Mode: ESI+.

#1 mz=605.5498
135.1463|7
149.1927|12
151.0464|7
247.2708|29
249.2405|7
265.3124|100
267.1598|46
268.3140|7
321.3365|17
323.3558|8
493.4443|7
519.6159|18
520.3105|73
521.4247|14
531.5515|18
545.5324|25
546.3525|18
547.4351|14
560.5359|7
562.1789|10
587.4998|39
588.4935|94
Composition C39H73O4+; not identified further. This scan alone may not settle the call. Some main peaks are unassigned, so the spectrum may be mixed. RT = 16.9 min

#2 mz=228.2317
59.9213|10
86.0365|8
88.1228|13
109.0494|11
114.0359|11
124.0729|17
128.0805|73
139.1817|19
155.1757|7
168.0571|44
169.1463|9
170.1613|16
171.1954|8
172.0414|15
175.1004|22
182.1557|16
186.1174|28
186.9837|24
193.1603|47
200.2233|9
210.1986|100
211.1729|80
Ion formula probably C14H30NO+. Some main peaks are unassigned, so the spectrum may be mixed. RT = 17.3 min

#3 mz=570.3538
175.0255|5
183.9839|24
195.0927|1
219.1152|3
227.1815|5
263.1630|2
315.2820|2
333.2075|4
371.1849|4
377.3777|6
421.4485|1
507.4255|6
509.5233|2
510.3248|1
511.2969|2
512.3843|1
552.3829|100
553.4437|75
Composition C30H53NO7P+; not identified further. This scan alone may not settle the call. Some main peaks are unassigned, so the spectrum may be mixed. RT = 17.3 min

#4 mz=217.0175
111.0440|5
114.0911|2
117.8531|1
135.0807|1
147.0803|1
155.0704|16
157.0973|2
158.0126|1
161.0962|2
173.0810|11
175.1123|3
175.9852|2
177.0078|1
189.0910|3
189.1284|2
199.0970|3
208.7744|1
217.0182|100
Low-mass fragments fit 111.0440 C6H7O2+. RT = 17.3 min

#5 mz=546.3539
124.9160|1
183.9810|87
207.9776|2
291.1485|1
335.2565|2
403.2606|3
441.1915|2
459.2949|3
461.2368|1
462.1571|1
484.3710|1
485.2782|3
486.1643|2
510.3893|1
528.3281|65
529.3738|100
Composition C28H53NO7P+; not identified further. This scan alone may not settle the call. Some main peaks are unassigned, so the spectrum may be mixed. RT = 17.3 min

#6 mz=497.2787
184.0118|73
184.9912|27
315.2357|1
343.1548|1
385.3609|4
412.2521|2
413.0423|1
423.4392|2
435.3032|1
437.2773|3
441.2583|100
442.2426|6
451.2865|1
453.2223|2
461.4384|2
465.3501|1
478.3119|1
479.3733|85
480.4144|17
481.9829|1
Ion formula probably C28H43NaO4P+. This ion alone may not settle the call. RT = 17.4 min

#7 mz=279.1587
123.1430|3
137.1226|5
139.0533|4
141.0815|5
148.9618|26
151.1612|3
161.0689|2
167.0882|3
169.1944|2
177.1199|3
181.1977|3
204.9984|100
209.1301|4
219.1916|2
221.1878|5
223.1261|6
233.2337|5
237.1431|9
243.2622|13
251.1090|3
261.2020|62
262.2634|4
Composition C16H23O4+; not identified further. This scan alone may not settle the call. Some main peaks are unassigned, so the spectrum may be mixed. RT = 17.4 min

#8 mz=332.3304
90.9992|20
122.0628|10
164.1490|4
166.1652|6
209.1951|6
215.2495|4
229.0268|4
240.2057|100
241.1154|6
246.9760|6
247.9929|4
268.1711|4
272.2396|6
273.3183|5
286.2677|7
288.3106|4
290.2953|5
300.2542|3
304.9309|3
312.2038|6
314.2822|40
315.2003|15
Ion formula probably C23H42N+. This scan alone may not settle the call. Some main peaks are unassigned, so the spectrum may be mixed. RT = 17.5 min

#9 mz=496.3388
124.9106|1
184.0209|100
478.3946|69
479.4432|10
Ion formula probably C24H51NO7P+. This scan alone may not settle the call. Some main peaks are unassigned, so the spectrum may be mixed. RT = 17.5 min

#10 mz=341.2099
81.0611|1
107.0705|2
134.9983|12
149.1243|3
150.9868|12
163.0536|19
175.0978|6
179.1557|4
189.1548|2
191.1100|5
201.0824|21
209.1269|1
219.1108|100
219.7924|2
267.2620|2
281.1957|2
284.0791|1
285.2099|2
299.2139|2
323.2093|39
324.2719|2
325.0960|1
Composition C22H29O3+; not identified further. This scan alone may not settle the call. Some main peaks are unassigned, so the spectrum may be mixed. RT = 17.5 min

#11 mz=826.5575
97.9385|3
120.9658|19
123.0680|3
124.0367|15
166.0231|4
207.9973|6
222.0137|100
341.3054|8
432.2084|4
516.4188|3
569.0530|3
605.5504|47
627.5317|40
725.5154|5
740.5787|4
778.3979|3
Ion formula probably C43H82NNaO10P+. RT = 17.6 min.
Chance of each structure for C43H82NO10P [M+Na]+: CCCCCCCCC=CCCCCCCCC(=O)OC(COC(=O)CCCCCCCCCCCCCCCCC)COP(=O)(O)OCCNCC(=O)O 0.07; PT(18:0/18:1(9Z)), CCCCCCCCC=CCCCCCCCC(=O)OC(COC(=O)CCCCCCCCCCCCCCCCC)COP(=O)(O)OC(C)C(N)C(=O)O 0.06; something else 0.87
Peak assignments: 124.0367 = C4H7NNaO2+; 207.9973 = C3H8NNaO6P+; 222.0137 = C4H10NNaO6P+; 341.3054 = C21H41O3+

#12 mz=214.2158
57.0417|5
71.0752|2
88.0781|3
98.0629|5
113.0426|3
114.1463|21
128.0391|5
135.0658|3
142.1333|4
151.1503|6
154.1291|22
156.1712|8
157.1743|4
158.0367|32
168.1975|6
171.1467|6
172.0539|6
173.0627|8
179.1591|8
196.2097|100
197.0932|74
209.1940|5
Ion formula probably C13H28NO+. Some main peaks are unassigned, so the spectrum may be mixed. RT = 17.6 min

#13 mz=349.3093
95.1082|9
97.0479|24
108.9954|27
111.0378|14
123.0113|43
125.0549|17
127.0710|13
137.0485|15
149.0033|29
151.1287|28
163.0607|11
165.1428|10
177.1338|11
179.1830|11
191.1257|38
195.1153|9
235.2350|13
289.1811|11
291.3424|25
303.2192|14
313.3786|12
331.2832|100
Composition C23H41O2+; not identified further. This scan alone may not settle the call. Some main peaks are unassigned, so the spectrum may be mixed. RT = 17.7 min

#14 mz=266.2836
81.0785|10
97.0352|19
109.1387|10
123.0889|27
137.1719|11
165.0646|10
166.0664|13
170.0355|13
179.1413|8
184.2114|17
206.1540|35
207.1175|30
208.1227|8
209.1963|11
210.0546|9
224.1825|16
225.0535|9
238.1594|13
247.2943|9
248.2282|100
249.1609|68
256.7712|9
Ion formula probably C18H36N+. Some main peaks are unassigned, so the spectrum may be mixed. RT = 17.7 min

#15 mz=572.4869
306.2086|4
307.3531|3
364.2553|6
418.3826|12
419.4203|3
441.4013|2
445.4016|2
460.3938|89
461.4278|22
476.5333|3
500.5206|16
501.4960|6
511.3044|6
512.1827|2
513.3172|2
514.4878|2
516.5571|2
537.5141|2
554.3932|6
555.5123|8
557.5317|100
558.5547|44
Ion formula probably C33H66NO6+. This scan alone may not settle the call. RT = 17.8 min

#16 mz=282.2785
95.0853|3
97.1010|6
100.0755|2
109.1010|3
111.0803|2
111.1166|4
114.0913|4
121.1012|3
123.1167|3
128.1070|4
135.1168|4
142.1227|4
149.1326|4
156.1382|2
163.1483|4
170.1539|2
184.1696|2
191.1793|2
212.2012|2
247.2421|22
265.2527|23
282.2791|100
A weak lead: FA 18:1 amide, C18H35NO, [M+H]+. RT = 17.8 min.
Peak assignments: 95.0853 = C7H11+; 97.1010 = C7H13+; 100.0755 = C5H10NO+; 109.1010 = C8H13+; 111.0803 = C7H11O+; 111.1166 = C8H15+; 114.0913 = C6H12NO+; 121.1012 = C9H13+; 123.1167 = C9H15+; 128.1070 = C7H14NO+; 135.1168 = C10H15+; 142.1227 = C8H16NO+; 149.1326 = C11H17+; 156.1382 = C9H18NO+; 170.1539 = C10H20NO+; 184.1696 = C11H22NO+ (loss of C7H14); 212.2012 = C13H26NO+ (loss of C5H10); 247.2421 = C18H31+ (loss of H2O + NH3); 265.2527 = C18H33O+ (loss of NH3); 282.2791 = precursor

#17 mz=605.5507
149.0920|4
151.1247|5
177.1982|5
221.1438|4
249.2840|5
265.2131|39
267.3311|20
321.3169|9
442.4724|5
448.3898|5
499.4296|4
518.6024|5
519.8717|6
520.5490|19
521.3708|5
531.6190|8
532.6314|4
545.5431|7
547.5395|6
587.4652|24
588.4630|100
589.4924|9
Composition C39H73O4+; not identified further. This scan alone may not settle the call. Some main peaks are unassigned, so the spectrum may be mixed. RT = 17.9 min

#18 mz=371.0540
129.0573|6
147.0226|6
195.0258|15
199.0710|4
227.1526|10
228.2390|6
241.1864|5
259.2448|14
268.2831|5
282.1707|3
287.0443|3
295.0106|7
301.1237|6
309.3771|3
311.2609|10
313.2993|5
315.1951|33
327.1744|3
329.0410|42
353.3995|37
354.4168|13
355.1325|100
Reads as metal adduct ion. This scan alone may not settle the call. RT = 17.9 min

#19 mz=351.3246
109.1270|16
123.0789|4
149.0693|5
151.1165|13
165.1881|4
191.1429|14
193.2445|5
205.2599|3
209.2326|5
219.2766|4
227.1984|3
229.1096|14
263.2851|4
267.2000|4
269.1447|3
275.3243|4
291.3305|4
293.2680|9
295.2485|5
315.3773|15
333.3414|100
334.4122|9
Ion formula probably C23H43O2+. This scan alone may not settle the call. Some main peaks are unassigned, so the spectrum may be mixed. RT = 17.9 min

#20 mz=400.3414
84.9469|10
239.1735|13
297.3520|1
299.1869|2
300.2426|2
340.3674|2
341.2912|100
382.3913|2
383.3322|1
Ion formula probably C23H46NO4+. RT = 18.0 min

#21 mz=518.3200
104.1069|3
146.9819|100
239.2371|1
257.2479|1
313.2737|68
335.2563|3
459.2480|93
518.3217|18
A weak lead: LPC 16:0, C24H50NO7P, [M+Na]+. RT = 18.0 min.
Peak assignments: 146.9819 = C2H5NaO4P+; 313.2737 = C19H37O3+; 459.2480 = C21H41NaO7P+ (loss of C3H9N); 518.3217 = precursor

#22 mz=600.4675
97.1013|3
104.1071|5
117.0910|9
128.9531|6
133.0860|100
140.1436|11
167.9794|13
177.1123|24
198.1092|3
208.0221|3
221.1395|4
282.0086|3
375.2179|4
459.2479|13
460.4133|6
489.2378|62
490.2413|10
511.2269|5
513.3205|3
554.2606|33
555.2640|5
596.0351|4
Likely Polidocanol, CCCCCCCCCCCCOCCOCCOCCOCCOCCOCCOCCOCCOCCO or a close isomer (C30H62O10, [M+NH4]+). Likely class: Organooxygen compounds. RT = 18.1 min.
Chance of each structure for C30H62O10 [M+NH4]+: Polidocanol, CCCCCCCCCCCCOCCOCCOCCOCCOCCOCCOCCOCCOCCO 0.74; something else 0.26
Peak assignments: 117.0910 = C6H13O2+; 133.0860 = C6H13O3+; 177.1123 = C8H17O4+

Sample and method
Organism: Homo sapiens
Instrument: LTQ Orbitrap Velos
This injection: treatment: icMERS-CoV infection; material: Calu-3 2B4 cells; method: lipidomics, positive mode; time: 0 hours
Dataset: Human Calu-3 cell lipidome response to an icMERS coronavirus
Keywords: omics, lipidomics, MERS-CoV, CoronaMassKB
